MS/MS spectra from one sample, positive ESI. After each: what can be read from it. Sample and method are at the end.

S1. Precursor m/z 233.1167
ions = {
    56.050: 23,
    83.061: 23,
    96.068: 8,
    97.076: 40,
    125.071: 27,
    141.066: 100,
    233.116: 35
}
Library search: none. Formula: undetermined. Fragments with one fitting formula: 97.076 C5H9N2+, 83.061 C4H7N2+, 56.050 C3H6N+. tR 1.9 min.

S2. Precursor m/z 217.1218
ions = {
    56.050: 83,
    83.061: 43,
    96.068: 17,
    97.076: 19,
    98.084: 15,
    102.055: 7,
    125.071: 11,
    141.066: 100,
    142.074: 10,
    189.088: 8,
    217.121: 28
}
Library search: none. Formula: undetermined. Fragments with one fitting formula: 97.076 C5H9N2+, 83.061 C4H7N2+, 56.050 C3H6N+. tR 1.9 min.

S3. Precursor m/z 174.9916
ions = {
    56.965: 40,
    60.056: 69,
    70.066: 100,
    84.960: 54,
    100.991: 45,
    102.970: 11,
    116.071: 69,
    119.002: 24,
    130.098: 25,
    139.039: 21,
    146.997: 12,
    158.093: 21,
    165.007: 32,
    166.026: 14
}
Probably not a sample metabolite as such: calcium adduct ion, CaC4H7O5+. Confidence 0.59. tR 0.3 min.

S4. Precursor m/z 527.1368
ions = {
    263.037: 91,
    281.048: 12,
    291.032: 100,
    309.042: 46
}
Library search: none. Formula candidates: C18H27N2O16+ (score 0.60, explains 72%). The first would be C18H26N2O16 as [M+H]+. Assuming C18H27N2O16+: fragment formulas: 309.042 C5H13N2O13+, 291.032 C5H11N2O12+, 281.048 C4H13N2O12+, 263.037 C4H11N2O11+. tR 2.5 min.

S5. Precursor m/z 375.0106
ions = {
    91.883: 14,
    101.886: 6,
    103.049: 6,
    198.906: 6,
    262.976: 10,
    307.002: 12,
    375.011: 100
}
Likely inorganic or metal-containing ion. Confidence 0.65. tR 0.4 min.

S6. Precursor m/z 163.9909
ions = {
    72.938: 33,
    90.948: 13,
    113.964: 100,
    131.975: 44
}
Likely inorganic or metal-containing ion. Confidence 0.80. tR 4.4 min.

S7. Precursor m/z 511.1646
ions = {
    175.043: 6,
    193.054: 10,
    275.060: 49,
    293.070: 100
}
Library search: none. Formula candidates: C24H31O10S+ (score 0.14, explains 90%); C24H33O8P2+ (score 0.10, explains 94%). tR 2.5 min.

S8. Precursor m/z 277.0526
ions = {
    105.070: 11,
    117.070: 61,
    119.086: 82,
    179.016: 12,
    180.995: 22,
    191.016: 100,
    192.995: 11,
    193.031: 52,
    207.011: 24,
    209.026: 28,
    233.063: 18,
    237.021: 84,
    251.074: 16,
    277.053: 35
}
Probably not a sample metabolite as such: iron adduct ion, FeC13H17O3+. Confidence 0.82. tR 2.4 min.

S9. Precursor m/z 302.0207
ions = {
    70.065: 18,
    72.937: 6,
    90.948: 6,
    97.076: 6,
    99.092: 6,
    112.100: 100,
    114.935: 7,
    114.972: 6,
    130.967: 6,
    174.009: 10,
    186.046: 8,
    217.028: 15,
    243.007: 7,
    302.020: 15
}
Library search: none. Formula: undetermined. Fragments with one fitting formula: 99.092 C5H11N2+, 97.076 C5H9N2+, 70.065 C4H8N+. Possible markers: 70.065 (proline immonium). tR 2.7 min.

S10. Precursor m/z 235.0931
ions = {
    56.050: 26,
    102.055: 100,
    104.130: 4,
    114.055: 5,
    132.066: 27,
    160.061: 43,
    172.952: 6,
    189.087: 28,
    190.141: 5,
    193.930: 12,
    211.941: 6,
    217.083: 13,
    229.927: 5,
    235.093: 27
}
[M+H]+ of C8H14N2O6; best candidate, uncertain: Ethylenediaminetriacetic acid, O=C(O)CNCCN(CC(=O)O)CC(=O)O. Class: Carboxylic acids and derivatives. Confidence 0.70. tR 1.6 min.
Annotated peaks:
m/z 235.093 C8H15N2O6+ precursor
m/z 217.083 C8H13N2O5+ loss of H2O
m/z 189.087 C7H13N2O4+ loss of CH2O2
m/z 160.061 C6H10NO4+ loss of C2H5NO2
m/z 132.066 C5H10NO3+
m/z 114.055 C5H8NO2+
m/z 102.055 C4H8NO2+
m/z 56.050 C3H6N+
Ranked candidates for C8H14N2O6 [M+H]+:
Ethylenediaminetriacetic acid, O=C(O)CNCCN(CC(=O)O)CC(=O)O (70%)
something else (30%)

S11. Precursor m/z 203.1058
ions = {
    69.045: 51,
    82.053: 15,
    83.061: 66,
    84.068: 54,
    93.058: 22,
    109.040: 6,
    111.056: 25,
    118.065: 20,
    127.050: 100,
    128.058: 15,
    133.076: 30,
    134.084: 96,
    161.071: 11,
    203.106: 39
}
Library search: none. Formula: undetermined. Fragments with one fitting formula: 133.076 C8H9N2+, 83.061 C4H7N2+, 69.045 C3H5N2+. tR 1.9 min.

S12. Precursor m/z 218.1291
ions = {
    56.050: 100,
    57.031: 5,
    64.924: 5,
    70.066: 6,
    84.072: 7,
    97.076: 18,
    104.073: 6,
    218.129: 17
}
[M+H]+ of C12H15N3O, probably Noramidopyrine, CNc1c(C)n(C)n(-c2ccccc2)c1=O. Class: Azoles. Confidence 0.88. tR 1.8 min.
Annotated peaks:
m/z 218.129 C12H16N3O+ precursor
m/z 97.076 C5H9N2+
m/z 70.066 C4H8N+
m/z 56.050 C3H6N+
Ranked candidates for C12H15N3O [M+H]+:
Noramidopyrine, CNc1c(C)n(C)n(-c2ccccc2)c1=O (88%)
something else (12%)

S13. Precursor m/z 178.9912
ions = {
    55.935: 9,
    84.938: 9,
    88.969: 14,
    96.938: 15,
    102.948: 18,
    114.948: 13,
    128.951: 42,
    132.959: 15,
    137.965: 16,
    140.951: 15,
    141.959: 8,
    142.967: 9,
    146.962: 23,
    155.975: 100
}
Likely inorganic or metal-containing ion. Confidence 0.80. tR 5.7 min.

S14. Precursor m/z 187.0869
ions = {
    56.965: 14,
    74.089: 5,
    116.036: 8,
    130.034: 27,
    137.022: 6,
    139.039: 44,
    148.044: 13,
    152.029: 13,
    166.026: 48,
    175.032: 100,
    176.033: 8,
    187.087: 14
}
Ion formula probably C11H11N2O+. Possibly formed in the source. Much of the strong signal is not assigned to this ion. tR 1.7 min.

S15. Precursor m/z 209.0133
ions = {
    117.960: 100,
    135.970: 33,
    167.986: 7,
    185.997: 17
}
Likely inorganic or metal-containing ion. Confidence 0.80. tR 6.1 min.

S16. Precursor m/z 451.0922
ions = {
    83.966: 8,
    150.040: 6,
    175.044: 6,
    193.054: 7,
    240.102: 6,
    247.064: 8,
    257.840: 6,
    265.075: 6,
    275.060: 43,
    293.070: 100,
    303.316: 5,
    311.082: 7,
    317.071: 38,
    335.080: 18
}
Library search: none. Formula candidates: C18H19N4O8S+ (score 0.26, explains 82%). Losses from the precursor: C6H8O6 to 275.060. tR 2.1 min.

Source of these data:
Organism: Homo sapiens
MS platform: Q Exactive
Study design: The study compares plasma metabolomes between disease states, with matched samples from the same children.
Sample metadata: extract: methanol-water 4:1; clinical group: other illness (unspecified); material: blood plasma; method: C18 reverse phase, positive mode, Q Exactive
Dataset: Kawasaki Disease - Blood Plasma - Untargeted LC-MS
